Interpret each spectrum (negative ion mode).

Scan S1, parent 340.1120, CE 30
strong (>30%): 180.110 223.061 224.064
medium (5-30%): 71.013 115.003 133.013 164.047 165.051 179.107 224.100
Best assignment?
Ion formula probably C16H19O8-. The selected precursor is its M+1 isotope peak. The spectrum may be mixed. Observed at 6.6 min.

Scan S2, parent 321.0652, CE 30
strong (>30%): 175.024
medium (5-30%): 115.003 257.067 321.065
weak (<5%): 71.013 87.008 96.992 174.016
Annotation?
Ranked ion formulas (unconfirmed): C12H17O8S-, score 0.88; C13H13N4O4S-, score 0.09. Top candidate: [M-H]- of C12H18O8S. If C12H17O8S-: fragment formulas: 175.024 C6H7O6-, 115.003 C4H3O4-, 71.013 C3H3O2-. Observed at 7.2 min.

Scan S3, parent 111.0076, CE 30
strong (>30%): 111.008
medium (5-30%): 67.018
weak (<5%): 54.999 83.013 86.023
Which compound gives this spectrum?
C5H3O3-; most likely C5H4O3 as [M-H]-. No structure assigned. Observed at 7.7 min.
Peak assignments: m/z 67.018 C4H3O- (CO2 lost); m/z 83.013 C4H3O2- (CO lost); m/z 111.008 C5H3O3- precursor
Structure candidates for C5H4O3 [M-H]-, most likely first: 6% Itaconic anhydride, C=C1CC(=O)OC1=O; 5% 5-oxo-2H-furan-3-carbaldehyde, O=CC1=CC(=O)OC1; 5% 3-Furoic acid, O=C(O)c1ccoc1; 4% 5-methylideneoxolane-2,4-dione, C=C1OC(=O)CC1=O; 80% other

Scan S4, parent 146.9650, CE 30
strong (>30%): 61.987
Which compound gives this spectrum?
Likely inorganic or metal-containing ion. This scan alone may not settle the call. Observed at 7.5 min.

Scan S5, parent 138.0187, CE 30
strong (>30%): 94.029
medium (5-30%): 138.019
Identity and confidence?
C6H4NO3-; most likely C6H5NO3 as [M-H]-. No structure assigned. Observed at 7.1 min.
Peak assignments: m/z 94.029 C5H4NO- (CO2 lost); m/z 138.019 C6H4NO3- precursor
Structure candidates for C6H5NO3 [M-H]-, most likely first: 27% 6-hydroxynicotinate, O=C(O)c1ccc(=O)[nH]c1; 73% other

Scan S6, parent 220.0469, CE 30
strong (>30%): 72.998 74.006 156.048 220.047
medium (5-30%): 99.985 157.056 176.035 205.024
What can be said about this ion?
Ion formula probably C8H14NO2S2-. Observed at 7.0 min.
Peak assignments: m/z 74.006 C2H4NS-; m/z 99.985 C3H2NOS-; m/z 156.048 C7H10NOS- (CH4OS lost); m/z 220.047 C8H14NO2S2- precursor

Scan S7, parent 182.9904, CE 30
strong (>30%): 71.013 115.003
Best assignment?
Ion formula probably C5H4NaO6-. Another ion of the same compound would help confirm this. Observed at 7.6 min.
Peak assignments: m/z 71.013 C3H3O2-; m/z 115.003 C4H3O4- (CHNaO2 lost)

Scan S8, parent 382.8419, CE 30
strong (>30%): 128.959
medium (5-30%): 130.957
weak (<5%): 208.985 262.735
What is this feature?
Likely inorganic or metal-containing ion. Observed at 7.0 min.

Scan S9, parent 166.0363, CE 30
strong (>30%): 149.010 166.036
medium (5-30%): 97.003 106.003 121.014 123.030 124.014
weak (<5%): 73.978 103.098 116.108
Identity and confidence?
C5H4N5O2-; most likely C5H5N5O2 as [M-H]-. No structure assigned. Observed at 7.1 min.
Peak assignments: m/z 97.003 C3HN2O2- (C2H3N3 lost); m/z 106.003 C4N3O- (CH4N2O lost); m/z 121.014 C4HN4O- (CH3NO lost); m/z 123.030 C4H3N4O- (HNCO lost); m/z 124.014 C4H2N3O2- (CH2N2 lost); m/z 166.036 C5H4N5O2- precursor
Structure candidates for C5H5N5O2 [M-H]-, most likely first: 29% 8-Hydroxy-guanine, Nc1nc(=O)c2[nH]c(=O)[nH]c2[nH]1; 12% 2,8-Dihydroxyadenine, Nc1nc(O)nc2nc(O)[nH]c12; 7% 7-Hydroxyguanine, Nc1nc(=O)c2c(ncn2O)[nH]1; 52% other

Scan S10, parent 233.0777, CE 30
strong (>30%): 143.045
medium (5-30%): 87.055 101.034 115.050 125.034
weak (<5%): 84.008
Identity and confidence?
[M-H]- of C8H14N2O6; best candidate, uncertain: O=CNCC(=O)NC1OC(CO)C(O)C1O. Likely class: Carboxylic acids and derivatives. Observed at 6.7 min.
Peak assignments: m/z 84.008 C3H2NO2-; m/z 87.055 C3H7N2O-; m/z 101.034 C3H5N2O2-; m/z 115.050 C4H7N2O2-; m/z 125.034 C5H5N2O2-; m/z 143.045 C5H7N2O3- (C3H6O3 lost)
Structure candidates for C8H14N2O6 [M-H]-, most likely first: 54% O=CNCC(=O)NC1OC(CO)C(O)C1O; 3% NC(=O)CN(C=O)C1OC(CO)C(O)C1O; 3% O=CNCC(=O)NC1OCC(O)C(O)C1O (in silico); 40% other

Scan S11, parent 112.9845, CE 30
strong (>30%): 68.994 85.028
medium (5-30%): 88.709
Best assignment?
Composition C2F3O2-; not identified further. Some main peaks are unassigned, so the spectrum may be mixed. Observed at 7.1 min.

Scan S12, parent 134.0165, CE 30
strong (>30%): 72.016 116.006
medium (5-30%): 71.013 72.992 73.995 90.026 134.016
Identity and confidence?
Losses from the precursor: H2O to 116.006. Observed at 7.7 min.

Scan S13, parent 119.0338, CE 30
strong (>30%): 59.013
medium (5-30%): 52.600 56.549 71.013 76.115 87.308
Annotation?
Composition C4H7O4-; not identified further. Observed at 7.0 min.
Peak assignments: m/z 59.013 C2H3O2- (C2H4O2 lost); m/z 71.013 C3H3O2- (CH4O2 lost)

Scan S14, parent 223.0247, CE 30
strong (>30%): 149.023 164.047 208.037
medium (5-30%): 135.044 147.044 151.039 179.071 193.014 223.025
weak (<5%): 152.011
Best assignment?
C10H7O6-; most likely C10H8O6 as [M-H]-. No structure assigned. Some main peaks are unassigned, so the spectrum may be mixed. The spectrum may be mixed. Observed at 6.6 min.

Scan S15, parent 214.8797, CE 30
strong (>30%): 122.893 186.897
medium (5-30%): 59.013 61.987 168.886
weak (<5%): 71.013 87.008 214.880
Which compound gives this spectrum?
Likely inorganic or metal-containing ion. Observed at 6.5 min.

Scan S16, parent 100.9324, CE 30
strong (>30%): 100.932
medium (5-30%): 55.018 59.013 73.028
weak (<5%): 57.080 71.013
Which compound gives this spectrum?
Not annotated. The spectrum may be mixed. Observed at 7.4 min.

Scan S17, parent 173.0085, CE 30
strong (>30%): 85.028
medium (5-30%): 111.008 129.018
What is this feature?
Likely Aconitic acid, O=C(O)C=C(CC(=O)O)C(=O)O (C6H6O6, [M-H]-). Likely class: Carboxylic acids and derivatives. Observed at 7.7 min.
Peak assignments: m/z 85.028 C4H5O2- (C2O4 lost); m/z 111.008 C5H3O3- (CH2O3 lost); m/z 129.018 C5H5O4- (CO2 lost)
Structure candidates for C6H6O6 [M-H]-, most likely first: 88% Aconitic acid, O=C(O)C=C(CC(=O)O)C(=O)O; 12% other

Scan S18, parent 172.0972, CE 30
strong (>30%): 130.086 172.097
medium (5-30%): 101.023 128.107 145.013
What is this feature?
Tentatively N-acetyl-l-leucine, CC(=O)NC(CC(C)C)C(=O)O or a related isomer (C8H15NO3, [M-H]-). Likely class: Carboxylic acids and derivatives. Observed at 7.7 min.
Peak assignments: m/z 101.023 C4H5O3- (C4H9N lost); m/z 128.107 C7H14NO- (CO2 lost); m/z 130.086 C6H12NO2- (C2H2O lost); m/z 172.097 C8H14NO3- precursor
Structure candidates for C8H15NO3 [M-H]-, most likely first: 51% N-acetyl-l-leucine, CC(=O)NC(CC(C)C)C(=O)O; 19% N-Acetyl-allo-isoleucine, CCC(C)C(NC(C)=O)C(=O)O; 30% other

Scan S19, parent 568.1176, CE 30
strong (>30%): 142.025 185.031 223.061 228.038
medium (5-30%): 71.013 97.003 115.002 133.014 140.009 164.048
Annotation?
Ranked ion formulas (unconfirmed): C19H27N3O15P-, score 0.09. By mass alone: 115.002 C4H3O4-, 71.013 C3H3O2-. Observed at 6.4 min.

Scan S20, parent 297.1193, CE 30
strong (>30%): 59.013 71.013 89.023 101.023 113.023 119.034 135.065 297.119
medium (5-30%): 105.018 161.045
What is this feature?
Ranked ion formulas (unconfirmed): C11H21O9-, score 0.86. If C11H21O9-: main product ions: 161.045 C6H9O5-, 135.065 C5H11O4-, 119.034 C4H7O4-, 113.023 C5H5O3-, 105.018 C3H5O4-, 101.023 C4H5O3-, 89.023 C3H5O3-, 71.013 C3H3O2-, 59.013 C2H3O2-. Losses from the precursor: C6H10O5 to 135.065. Observed at 7.6 min.

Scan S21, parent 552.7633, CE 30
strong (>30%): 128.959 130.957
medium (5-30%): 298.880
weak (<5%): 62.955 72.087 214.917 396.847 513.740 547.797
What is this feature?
Likely inorganic or metal-containing ion. Observed at 6.9 min.

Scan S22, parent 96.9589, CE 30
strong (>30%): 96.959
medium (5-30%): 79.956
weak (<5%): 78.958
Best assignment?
Likely inorganic or metal-containing ion. This scan alone may not settle the call. Observed at 6.6 min.

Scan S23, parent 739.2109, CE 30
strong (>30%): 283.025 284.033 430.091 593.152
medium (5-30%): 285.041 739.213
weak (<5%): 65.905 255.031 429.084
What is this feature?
Composition C33H39O19-; not identified further. Observed at 6.8 min.

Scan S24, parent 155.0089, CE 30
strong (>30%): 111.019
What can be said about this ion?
[M-H]- of C5H4N2O4; best candidate, uncertain: Orotic acid, O=C(O)c1cc(O)nc(O)n1. This scan alone may not settle the call. Observed at 7.3 min.
Peak assignments: m/z 111.019 C4H3N2O2- (CO2 lost)
Structure candidates for C5H4N2O4 [M-H]-, most likely first: 53% Orotic acid, O=C(O)c1cc(O)nc(O)n1; 47% other

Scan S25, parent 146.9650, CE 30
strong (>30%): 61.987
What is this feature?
Likely inorganic or metal-containing ion. This scan alone may not settle the call. Observed at 7.5 min.

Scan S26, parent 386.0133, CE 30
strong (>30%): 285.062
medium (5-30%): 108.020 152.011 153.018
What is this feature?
Ranked ion formulas (unconfirmed): C13H14N3O5P2S-, score 0.16. Observed at 6.7 min.

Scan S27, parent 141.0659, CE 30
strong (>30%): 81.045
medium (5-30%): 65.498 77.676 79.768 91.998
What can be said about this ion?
Ion formula probably C6H9N2O2-. This scan alone may not settle the call. Observed at 6.8 min.
Peak assignments: m/z 81.045 C4H5N2- (C2H4O2 lost)

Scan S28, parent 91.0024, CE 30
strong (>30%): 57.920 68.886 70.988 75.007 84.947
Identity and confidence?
Likely inorganic or metal-containing ion. Observed at 7.0 min.

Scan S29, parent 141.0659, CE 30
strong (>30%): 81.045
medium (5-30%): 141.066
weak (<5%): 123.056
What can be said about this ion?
Composition C6H9N2O2-; not identified further. Observed at 6.7 min.
Peak assignments: m/z 81.045 C4H5N2- (C2H4O2 lost); m/z 123.056 C6H7N2O- (H2O lost); m/z 141.066 C6H9N2O2- precursor

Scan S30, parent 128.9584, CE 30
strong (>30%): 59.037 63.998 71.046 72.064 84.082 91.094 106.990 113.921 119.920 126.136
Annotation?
Ion formula probably C3HN2S2-. Some main peaks are unassigned, so the spectrum may be mixed. Observed at 6.8 min.

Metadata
Source: Arabidopsis thaliana
Acquired on: Thermo Q Exactive HF hybrid Orbitrap
Material: plant tissue
Method: HILIC amide, negative mode
Title: Arabidopsis Nit1 knockout metabolomics
Accession: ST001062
